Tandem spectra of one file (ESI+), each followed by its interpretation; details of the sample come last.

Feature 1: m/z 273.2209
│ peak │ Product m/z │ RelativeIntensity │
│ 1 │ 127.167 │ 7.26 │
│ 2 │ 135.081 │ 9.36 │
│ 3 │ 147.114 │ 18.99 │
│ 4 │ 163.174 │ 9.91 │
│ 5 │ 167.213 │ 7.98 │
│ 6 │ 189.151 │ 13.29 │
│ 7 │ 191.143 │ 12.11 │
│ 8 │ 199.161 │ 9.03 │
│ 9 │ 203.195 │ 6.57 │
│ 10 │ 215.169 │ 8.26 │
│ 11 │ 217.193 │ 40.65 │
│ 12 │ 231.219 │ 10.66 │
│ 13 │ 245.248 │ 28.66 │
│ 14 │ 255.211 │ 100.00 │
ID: Composition C19H29O+; not identified further. Some main peaks are unassigned, so the spectrum may be mixed. tR 1317 s.

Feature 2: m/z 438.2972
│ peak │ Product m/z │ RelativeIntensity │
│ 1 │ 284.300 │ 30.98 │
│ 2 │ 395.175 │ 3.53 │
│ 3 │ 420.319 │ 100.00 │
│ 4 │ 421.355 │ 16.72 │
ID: Composition C21H45NO6P+; not identified further. This scan alone may not settle the call. Some main peaks are unassigned, so the spectrum may be mixed. tR 1311 s.

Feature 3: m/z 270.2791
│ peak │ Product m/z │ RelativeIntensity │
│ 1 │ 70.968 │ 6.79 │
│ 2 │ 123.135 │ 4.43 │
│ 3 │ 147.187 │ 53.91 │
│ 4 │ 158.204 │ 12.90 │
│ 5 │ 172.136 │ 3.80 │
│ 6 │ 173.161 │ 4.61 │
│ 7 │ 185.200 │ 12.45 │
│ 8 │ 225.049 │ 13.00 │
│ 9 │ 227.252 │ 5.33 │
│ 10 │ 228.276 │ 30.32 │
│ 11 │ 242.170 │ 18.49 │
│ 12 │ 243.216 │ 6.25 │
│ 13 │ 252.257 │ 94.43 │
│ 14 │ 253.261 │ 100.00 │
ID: Best ion formula, uncertain: C17H36NO+. This scan alone may not settle the call. Some main peaks are unassigned, so the spectrum may be mixed. tR 1318 s.

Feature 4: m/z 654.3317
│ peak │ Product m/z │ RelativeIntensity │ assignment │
│ 1 │ 145.913 │ 3.98 │  │
│ 2 │ 168.881 │ 3.69 │  │
│ 3 │ 236.199 │ 3.79 │  │
│ 4 │ 393.088 │ 7.28 │ C15H23O8P2+ │
│ 5 │ 451.021 │ 3.76 │  │
│ 6 │ 451.988 │ 3.69 │  │
│ 7 │ 466.782 │ 3.70 │  │
│ 8 │ 478.936 │ 4.97 │  │
│ 9 │ 525.182 │ 25.59 │ C25H35O8P2+ │
│ 10 │ 581.243 │ 100.00 │ C29H43O8P2+ (C4H11N lost) │
│ 11 │ 598.255 │ 3.92 │  │
│ 12 │ 619.385 │ 3.91 │  │
│ 13 │ 637.307 │ 33.28 │ C33H51O8P2+ (NH3 lost) │
│ 14 │ 647.553 │ 4.17 │  │
ID: Best ion formula, uncertain: C33H54NO8P2+. The call may need more than this one scan. Confidence 0.61. tR 1274 s.
Structure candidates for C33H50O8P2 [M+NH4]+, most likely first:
0.30 CC(C)(C)c1ccc(OP2(=O)OCC3(CO2)COP(=O)(Oc2ccc(C(C)(C)C)cc2C(C)(C)C)OC3)c(C(C)(C)C)c1
0.70 not listed

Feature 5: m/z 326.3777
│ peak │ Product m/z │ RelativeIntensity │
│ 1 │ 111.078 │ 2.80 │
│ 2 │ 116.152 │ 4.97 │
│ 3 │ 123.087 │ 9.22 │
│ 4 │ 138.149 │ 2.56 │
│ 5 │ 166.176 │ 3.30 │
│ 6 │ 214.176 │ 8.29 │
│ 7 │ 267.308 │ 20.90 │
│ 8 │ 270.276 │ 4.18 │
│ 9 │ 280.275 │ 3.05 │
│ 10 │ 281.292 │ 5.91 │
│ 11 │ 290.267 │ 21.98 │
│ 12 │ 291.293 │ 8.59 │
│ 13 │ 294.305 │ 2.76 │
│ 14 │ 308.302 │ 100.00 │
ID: Best ion formula, uncertain: C22H48N+. Some main peaks are unassigned, so the spectrum may be mixed. tR 1257 s.

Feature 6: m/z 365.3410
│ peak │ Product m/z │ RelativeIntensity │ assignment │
│ 1 │ 109.108 │ 6.65 │  │
│ 2 │ 123.130 │ 13.51 │  │
│ 3 │ 151.145 │ 7.68 │  │
│ 4 │ 165.090 │ 6.41 │  │
│ 5 │ 191.178 │ 3.98 │  │
│ 6 │ 291.299 │ 4.57 │  │
│ 7 │ 305.231 │ 4.63 │  │
│ 8 │ 307.294 │ 6.77 │  │
│ 9 │ 309.195 │ 16.33 │  │
│ 10 │ 319.332 │ 3.77 │  │
│ 11 │ 323.404 │ 4.35 │  │
│ 12 │ 329.334 │ 16.06 │  │
│ 13 │ 347.332 │ 100.00 │ C24H43O+ (H2O lost) │
│ 14 │ 348.351 │ 5.58 │  │
ID: Likely formula C24H44O2 ([M+H]+, ion C24H45O2+). Confidence 0.82. tR 1298 s.

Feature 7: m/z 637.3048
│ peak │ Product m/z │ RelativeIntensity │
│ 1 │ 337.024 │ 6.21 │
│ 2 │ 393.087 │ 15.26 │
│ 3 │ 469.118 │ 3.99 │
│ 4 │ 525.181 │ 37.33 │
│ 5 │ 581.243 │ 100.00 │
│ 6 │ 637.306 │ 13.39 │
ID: Neutral losses: C4H8 to 581.243. Tentative formulas, best first: C29H49O15+, score 0.73. The first would be C29H48O15 as [M+H]+. If C29H49O15+: fragments: 581.243 C25H41O15+, 525.181 C21H33O15+, 393.087 C11H21O15+, 337.024 C7H13O15+. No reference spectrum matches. tR 1315 s.

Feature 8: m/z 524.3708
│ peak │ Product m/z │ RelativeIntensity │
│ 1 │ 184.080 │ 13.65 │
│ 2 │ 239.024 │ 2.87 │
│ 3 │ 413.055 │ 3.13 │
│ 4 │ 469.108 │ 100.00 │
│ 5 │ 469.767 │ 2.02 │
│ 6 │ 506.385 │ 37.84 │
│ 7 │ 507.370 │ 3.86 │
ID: Best ion formula, uncertain: C26H55NO7P+. Some main peaks are unassigned, so the spectrum may be mixed. tR 1261 s.

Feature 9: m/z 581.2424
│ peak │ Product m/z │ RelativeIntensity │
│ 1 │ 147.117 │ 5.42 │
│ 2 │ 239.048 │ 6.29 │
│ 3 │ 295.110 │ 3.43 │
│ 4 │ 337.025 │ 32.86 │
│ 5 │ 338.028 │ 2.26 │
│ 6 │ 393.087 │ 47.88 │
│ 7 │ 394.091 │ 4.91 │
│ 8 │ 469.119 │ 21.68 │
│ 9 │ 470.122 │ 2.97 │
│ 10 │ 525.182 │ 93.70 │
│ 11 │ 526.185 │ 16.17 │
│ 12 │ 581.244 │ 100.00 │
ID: Neutral losses: C4H8 to 525.182. By mass alone: 147.117 C11H15+. Formula: undetermined. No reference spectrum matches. tR 1288 s.

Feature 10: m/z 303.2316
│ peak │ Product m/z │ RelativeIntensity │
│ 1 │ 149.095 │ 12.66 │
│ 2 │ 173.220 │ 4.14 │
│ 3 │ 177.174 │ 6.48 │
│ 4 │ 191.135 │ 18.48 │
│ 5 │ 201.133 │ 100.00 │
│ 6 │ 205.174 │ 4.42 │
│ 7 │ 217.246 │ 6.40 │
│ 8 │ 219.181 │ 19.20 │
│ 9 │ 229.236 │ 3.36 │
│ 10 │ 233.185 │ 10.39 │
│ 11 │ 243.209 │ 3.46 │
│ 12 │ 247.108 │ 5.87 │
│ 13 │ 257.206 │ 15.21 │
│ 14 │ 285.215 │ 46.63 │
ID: Best ion formula, uncertain: C20H31O2+. Some main peaks are unassigned, so the spectrum may be mixed. tR 1316 s.

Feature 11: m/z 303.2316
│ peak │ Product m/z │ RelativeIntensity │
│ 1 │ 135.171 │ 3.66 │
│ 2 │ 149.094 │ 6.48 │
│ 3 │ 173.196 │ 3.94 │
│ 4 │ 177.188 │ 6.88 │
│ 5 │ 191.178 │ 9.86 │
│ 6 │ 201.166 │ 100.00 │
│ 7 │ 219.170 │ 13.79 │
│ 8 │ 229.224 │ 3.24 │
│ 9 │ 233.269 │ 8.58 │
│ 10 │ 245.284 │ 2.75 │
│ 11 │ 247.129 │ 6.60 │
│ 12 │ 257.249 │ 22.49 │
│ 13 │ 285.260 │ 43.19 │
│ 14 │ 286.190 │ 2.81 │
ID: Composition C20H31O2+; not identified further. This scan alone may not settle the call. Some main peaks are unassigned, so the spectrum may be mixed. tR 1255 s.

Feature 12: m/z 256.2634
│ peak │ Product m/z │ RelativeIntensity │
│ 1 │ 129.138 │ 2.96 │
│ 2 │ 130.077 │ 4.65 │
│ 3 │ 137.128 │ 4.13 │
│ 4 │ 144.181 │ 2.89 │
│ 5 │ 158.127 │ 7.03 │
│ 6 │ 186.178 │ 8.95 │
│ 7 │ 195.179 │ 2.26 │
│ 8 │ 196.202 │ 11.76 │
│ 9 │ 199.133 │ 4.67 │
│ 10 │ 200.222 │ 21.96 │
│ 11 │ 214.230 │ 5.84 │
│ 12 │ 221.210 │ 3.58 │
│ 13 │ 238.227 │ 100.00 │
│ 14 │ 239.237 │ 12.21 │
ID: Best ion formula, uncertain: C16H34NO+. tR 1301 s.

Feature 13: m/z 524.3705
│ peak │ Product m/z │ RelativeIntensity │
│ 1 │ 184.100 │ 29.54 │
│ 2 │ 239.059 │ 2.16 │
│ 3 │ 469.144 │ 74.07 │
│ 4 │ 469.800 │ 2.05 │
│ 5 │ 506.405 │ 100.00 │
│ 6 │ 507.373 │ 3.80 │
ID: Best ion formula, uncertain: C26H55NO7P+. Some main peaks are unassigned, so the spectrum may be mixed. tR 1320 s.

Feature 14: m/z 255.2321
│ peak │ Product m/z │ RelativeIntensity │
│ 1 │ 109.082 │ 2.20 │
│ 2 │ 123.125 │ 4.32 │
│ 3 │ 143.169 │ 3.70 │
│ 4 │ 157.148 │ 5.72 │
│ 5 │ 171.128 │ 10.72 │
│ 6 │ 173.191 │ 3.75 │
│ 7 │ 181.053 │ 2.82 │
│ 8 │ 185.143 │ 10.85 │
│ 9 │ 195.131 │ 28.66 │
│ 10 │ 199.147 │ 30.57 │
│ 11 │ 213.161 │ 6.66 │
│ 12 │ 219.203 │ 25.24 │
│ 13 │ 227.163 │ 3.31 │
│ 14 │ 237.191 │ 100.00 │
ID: Best ion formula, uncertain: C16H31O2+. This scan alone may not settle the call. Some main peaks are unassigned, so the spectrum may be mixed. tR 1307 s.

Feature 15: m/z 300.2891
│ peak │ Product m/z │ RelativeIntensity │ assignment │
│ 1 │ 95.085 │ 10.18 │ C7H11+ │
│ 2 │ 97.101 │ 3.68 │ C7H13+ │
│ 3 │ 109.101 │ 7.03 │ C8H13+ │
│ 4 │ 123.117 │ 6.04 │ C9H15+ │
│ 5 │ 137.133 │ 2.51 │  │
│ 6 │ 140.144 │ 2.78 │  │
│ 7 │ 239.237 │ 9.47 │ C16H31O+ (C2H7NO lost) │
│ 8 │ 239.996 │ 2.00 │  │
│ 9 │ 270.280 │ 2.21 │  │
│ 10 │ 272.295 │ 3.30 │  │
│ 11 │ 282.279 │ 35.30 │ C18H36NO+ (H2O lost) │
│ 12 │ 282.316 │ 16.09 │  │
│ 13 │ 283.263 │ 86.08 │ C18H35O2+ (NH3 lost) │
│ 14 │ 300.290 │ 100.00 │ C18H38NO2+ (precursor) │
ID: [M+H]+ of C18H37NO2; a weak lead is Palmitoylethanolamide, CCCCCCCCCCCCCCCC(=O)NCCO or something close to it. Likely class: Organonitrogen compounds. Confidence 0.59. tR 1257 s.
Structure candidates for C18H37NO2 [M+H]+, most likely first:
0.59 Palmitoylethanolamide, CCCCCCCCCCCCCCCC(=O)NCCO
0.03 2-aminoethyl hexadecanoate, CCCCCCCCCCCCCCCC(=O)OCCN
0.38 not listed

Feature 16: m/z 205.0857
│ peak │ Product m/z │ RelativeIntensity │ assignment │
│ 1 │ 107.086 │ 18.68 │ C8H11+ (C4H2O3 lost) │
│ 2 │ 121.101 │ 49.53 │ C9H13+ (C3O3 lost) │
│ 3 │ 135.081 │ 100.00 │ C9H11O+ (C3H2O2 lost) │
│ 4 │ 135.117 │ 61.99 │  │
│ 5 │ 140.094 │ 11.92 │  │
│ 6 │ 149.060 │ 44.10 │ C9H9O2+ (C3H4O lost) │
│ 7 │ 149.097 │ 22.79 │ C10H13O+ (C2O2 lost) │
│ 8 │ 149.133 │ 65.16 │  │
│ 9 │ 163.112 │ 18.81 │  │
│ 10 │ 167.130 │ 11.54 │  │
│ 11 │ 167.141 │ 12.04 │  │
│ 12 │ 177.091 │ 66.72 │ C11H13O2+ (CO lost) │
│ 13 │ 177.127 │ 68.63 │  │
│ 14 │ 205.087 │ 75.00 │ C12H13O3+ (precursor) │
ID: Best ion formula, uncertain: C12H13O3+. Confidence 0.71. tR 1222 s.

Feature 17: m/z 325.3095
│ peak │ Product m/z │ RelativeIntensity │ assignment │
│ 1 │ 95.085 │ 49.18 │ C7H11+ │
│ 2 │ 97.101 │ 48.36 │ C7H13+ │
│ 3 │ 109.101 │ 78.39 │ C8H13+ │
│ 4 │ 111.117 │ 46.25 │ C8H15+ │
│ 5 │ 121.101 │ 24.62 │ C9H13+ │
│ 6 │ 123.117 │ 100.00 │ C9H15+ │
│ 7 │ 135.080 │ 22.67 │  │
│ 8 │ 135.117 │ 21.25 │ C10H15+ │
│ 9 │ 137.133 │ 47.35 │ C10H17+ │
│ 10 │ 149.133 │ 24.43 │ C11H17+ │
│ 11 │ 151.148 │ 43.60 │ C11H19+ │
│ 12 │ 163.149 │ 29.17 │ C12H19+ │
│ 13 │ 165.164 │ 28.09 │ C12H21+ │
│ 14 │ 282.315 │ 24.34 │  │
ID: Likely formula C21H40O2 ([M+H]+, ion C21H41O2+). Confidence 0.89. tR 1263 s.

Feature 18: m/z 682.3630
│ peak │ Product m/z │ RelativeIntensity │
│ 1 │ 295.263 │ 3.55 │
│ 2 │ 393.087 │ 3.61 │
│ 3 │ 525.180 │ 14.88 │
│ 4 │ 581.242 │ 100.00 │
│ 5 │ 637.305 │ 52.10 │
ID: Neutral losses: C2H7N to 637.305. Tentative formulas, best first: C31H56NO15+, score 0.82. If C31H56NO15+: main product ions: 637.305 C29H49O15+, 581.242 C25H41O15+, 525.180 C21H33O15+. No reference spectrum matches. tR 1304 s.

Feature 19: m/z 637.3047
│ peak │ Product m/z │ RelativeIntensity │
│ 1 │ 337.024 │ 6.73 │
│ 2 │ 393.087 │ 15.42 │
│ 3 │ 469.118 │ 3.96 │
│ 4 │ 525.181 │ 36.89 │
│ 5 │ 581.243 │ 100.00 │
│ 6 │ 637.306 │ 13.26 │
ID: Neutral losses: C4H8 to 581.243. Tentative formulas, best first: C29H49O15+, score 0.71. The first would be C29H48O15 as [M+H]+. If C29H49O15+: main product ions: 581.243 C25H41O15+, 525.181 C21H33O15+, 393.087 C11H21O15+, 337.024 C7H13O15+. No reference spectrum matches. tR 1254 s.

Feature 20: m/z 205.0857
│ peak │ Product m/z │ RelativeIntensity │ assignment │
│ 1 │ 95.085 │ 17.01 │  │
│ 2 │ 107.049 │ 21.41 │ C7H7O+ (C5H6O2 lost) │
│ 3 │ 109.101 │ 23.80 │  │
│ 4 │ 121.101 │ 42.59 │ C9H13+ (C3O3 lost) │
│ 5 │ 135.081 │ 100.00 │ C9H11O+ (C3H2O2 lost) │
│ 6 │ 135.117 │ 52.98 │  │
│ 7 │ 149.059 │ 32.15 │ C9H9O2+ (C3H4O lost) │
│ 8 │ 149.096 │ 29.05 │ C10H13O+ (C2O2 lost) │
│ 9 │ 149.133 │ 62.44 │  │
│ 10 │ 163.112 │ 20.29 │  │
│ 11 │ 163.148 │ 24.06 │  │
│ 12 │ 177.092 │ 35.22 │ C11H13O2+ (CO lost) │
│ 13 │ 177.126 │ 33.10 │  │
│ 14 │ 205.088 │ 66.39 │ C12H13O3+ (precursor) │
ID: Best ion formula, uncertain: C12H13O3+. Confidence 0.71. tR 1287 s.

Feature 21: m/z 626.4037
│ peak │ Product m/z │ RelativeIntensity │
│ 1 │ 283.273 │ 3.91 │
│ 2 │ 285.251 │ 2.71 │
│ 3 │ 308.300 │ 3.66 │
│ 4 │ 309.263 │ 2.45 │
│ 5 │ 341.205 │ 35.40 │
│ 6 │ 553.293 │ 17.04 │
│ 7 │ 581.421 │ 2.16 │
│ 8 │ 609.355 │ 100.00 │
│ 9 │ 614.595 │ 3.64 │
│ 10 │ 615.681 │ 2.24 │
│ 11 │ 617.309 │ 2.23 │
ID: Composition C37H56NO7+; not identified further. This scan alone may not settle the call. Some main peaks are unassigned, so the spectrum may be mixed. tR 1324 s.

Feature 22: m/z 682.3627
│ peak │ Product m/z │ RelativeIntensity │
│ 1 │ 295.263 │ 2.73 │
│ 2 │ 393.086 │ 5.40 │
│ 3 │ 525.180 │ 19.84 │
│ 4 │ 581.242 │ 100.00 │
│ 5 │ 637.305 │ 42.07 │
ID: Neutral losses: C2H7N to 637.305. Tentative formulas, best first: C31H56NO15+, score 0.78. If C31H56NO15+: main product ions: 637.305 C29H49O15+, 581.242 C25H41O15+, 525.180 C21H33O15+, 393.086 C11H21O15+. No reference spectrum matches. tR 1241 s.

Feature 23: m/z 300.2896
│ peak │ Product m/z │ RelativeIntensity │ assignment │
│ 1 │ 95.085 │ 21.96 │ C7H11+ │
│ 2 │ 97.101 │ 4.55 │ C7H13+ │
│ 3 │ 109.101 │ 14.16 │ C8H13+ │
│ 4 │ 123.117 │ 8.20 │ C9H15+ │
│ 5 │ 140.144 │ 6.16 │ C9H18N+ │
│ 6 │ 156.175 │ 3.65 │  │
│ 7 │ 184.206 │ 2.92 │  │
│ 8 │ 239.237 │ 5.39 │ C16H31O+ (C2H7NO lost) │
│ 9 │ 270.278 │ 4.07 │ C17H36NO+ (CH2O lost) │
│ 10 │ 272.294 │ 2.82 │  │
│ 11 │ 282.279 │ 49.76 │ C18H36NO+ (H2O lost) │
│ 12 │ 282.317 │ 3.18 │  │
│ 13 │ 283.263 │ 100.00 │ C18H35O2+ (NH3 lost) │
│ 14 │ 300.290 │ 32.86 │ C18H38NO2+ (precursor) │
ID: [M+H]+ of C18H37NO2; a weak lead is Palmitoylethanolamide, CCCCCCCCCCCCCCCC(=O)NCCO or something close to it. Likely class: Organonitrogen compounds. Confidence 0.59. tR 1317 s.
Structure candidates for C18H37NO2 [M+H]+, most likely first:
0.59 Palmitoylethanolamide, CCCCCCCCCCCCCCCC(=O)NCCO
0.03 2-aminoethyl hexadecanoate, CCCCCCCCCCCCCCCC(=O)OCCN
0.38 not listed

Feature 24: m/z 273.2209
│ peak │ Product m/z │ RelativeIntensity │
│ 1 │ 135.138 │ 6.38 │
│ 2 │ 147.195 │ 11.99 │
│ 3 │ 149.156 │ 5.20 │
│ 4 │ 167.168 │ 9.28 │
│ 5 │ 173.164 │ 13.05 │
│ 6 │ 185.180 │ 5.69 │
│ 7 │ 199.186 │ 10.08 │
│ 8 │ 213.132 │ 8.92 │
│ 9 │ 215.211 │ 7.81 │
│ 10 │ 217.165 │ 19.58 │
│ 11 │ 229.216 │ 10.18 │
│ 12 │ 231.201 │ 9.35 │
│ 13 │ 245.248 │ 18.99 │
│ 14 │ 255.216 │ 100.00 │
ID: Composition C19H29O+; not identified further. This scan alone may not settle the call. Some main peaks are unassigned, so the spectrum may be mixed. tR 1256 s.

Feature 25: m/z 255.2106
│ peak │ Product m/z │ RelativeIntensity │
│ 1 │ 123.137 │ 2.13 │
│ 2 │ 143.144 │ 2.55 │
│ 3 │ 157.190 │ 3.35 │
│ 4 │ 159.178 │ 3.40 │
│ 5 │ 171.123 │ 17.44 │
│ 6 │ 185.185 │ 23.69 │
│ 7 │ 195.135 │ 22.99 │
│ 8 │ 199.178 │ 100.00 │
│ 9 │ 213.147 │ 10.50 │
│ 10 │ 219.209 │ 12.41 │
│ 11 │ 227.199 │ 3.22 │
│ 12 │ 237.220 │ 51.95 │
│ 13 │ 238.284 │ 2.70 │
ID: Best ion formula, uncertain: C19H27+. This ion alone may not settle the call. Some main peaks are unassigned, so the spectrum may be mixed. tR 1244 s.

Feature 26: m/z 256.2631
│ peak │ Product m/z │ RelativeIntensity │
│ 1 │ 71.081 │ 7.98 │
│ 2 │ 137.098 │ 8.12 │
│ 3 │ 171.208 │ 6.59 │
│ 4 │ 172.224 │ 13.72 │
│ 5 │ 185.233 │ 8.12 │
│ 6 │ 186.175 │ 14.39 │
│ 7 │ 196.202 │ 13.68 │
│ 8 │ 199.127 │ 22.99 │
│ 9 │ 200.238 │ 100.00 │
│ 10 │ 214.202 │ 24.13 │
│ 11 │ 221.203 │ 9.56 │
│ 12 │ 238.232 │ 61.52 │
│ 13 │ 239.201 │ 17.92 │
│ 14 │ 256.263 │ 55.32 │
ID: Best ion formula, uncertain: C16H34NO+. Some main peaks are unassigned, so the spectrum may be mixed. tR 1238 s.

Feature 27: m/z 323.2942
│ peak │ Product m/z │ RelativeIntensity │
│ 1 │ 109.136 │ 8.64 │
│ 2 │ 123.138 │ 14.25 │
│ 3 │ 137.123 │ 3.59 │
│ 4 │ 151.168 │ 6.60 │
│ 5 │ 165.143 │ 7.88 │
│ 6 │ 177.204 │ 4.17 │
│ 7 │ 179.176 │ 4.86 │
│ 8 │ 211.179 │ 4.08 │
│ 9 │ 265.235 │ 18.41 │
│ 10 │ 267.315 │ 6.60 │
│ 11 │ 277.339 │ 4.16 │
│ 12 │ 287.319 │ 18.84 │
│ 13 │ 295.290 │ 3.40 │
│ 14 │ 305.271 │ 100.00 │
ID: Composition C21H39O2+; not identified further. This scan alone may not settle the call. Some main peaks are unassigned, so the spectrum may be mixed. tR 1284 s.

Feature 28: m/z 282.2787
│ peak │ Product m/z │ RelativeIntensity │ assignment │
│ 1 │ 95.085 │ 7.33 │ C7H11+ │
│ 2 │ 97.101 │ 11.13 │ C7H13+ │
│ 3 │ 109.101 │ 6.39 │ C8H13+ │
│ 4 │ 111.117 │ 7.93 │ C8H15+ │
│ 5 │ 114.091 │ 8.73 │ C6H12NO+ │
│ 6 │ 121.101 │ 6.02 │ C9H13+ │
│ 7 │ 128.107 │ 7.06 │ C7H14NO+ │
│ 8 │ 135.117 │ 8.96 │ C10H15+ │
│ 9 │ 142.123 │ 5.04 │ C8H16NO+ │
│ 10 │ 149.133 │ 7.22 │ C11H17+ │
│ 11 │ 163.148 │ 5.31 │  │
│ 12 │ 247.242 │ 27.76 │ C18H31+ (H2O + NH3 lost) │
│ 13 │ 265.253 │ 25.42 │ C18H33O+ (NH3 lost) │
│ 14 │ 282.279 │ 100.00 │ C18H36NO+ (precursor) │
ID: A weak lead: FA 18:1 amide, C18H35NO, [M+H]+. Confidence 0.53. tR 1286 s.

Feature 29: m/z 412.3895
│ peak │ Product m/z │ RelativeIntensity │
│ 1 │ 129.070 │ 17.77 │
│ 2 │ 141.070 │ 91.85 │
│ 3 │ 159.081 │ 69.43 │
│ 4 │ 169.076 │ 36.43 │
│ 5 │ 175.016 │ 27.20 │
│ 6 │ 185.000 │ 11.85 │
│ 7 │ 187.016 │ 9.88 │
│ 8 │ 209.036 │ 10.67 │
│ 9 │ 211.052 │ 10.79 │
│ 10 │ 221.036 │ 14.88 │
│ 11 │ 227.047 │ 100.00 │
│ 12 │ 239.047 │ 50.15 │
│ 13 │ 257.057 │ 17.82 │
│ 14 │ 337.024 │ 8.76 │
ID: By mass alone: 141.070 C11H9+, 129.070 C10H9+. Formula: undetermined. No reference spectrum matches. tR 1330 s.

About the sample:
Species: Homo sapiens
Acquired on: LTQ Orbitrap Velos
Preparation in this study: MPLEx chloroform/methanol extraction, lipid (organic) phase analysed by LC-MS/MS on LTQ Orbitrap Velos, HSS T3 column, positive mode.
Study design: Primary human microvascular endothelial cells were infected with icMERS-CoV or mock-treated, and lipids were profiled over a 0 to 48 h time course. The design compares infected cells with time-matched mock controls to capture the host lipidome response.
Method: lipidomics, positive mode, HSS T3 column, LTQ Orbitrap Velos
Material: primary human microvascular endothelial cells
Treatment: icMERS-CoV infection
Extract: MPLEx chloroform phase (lipids)
Time: 36 h
Title: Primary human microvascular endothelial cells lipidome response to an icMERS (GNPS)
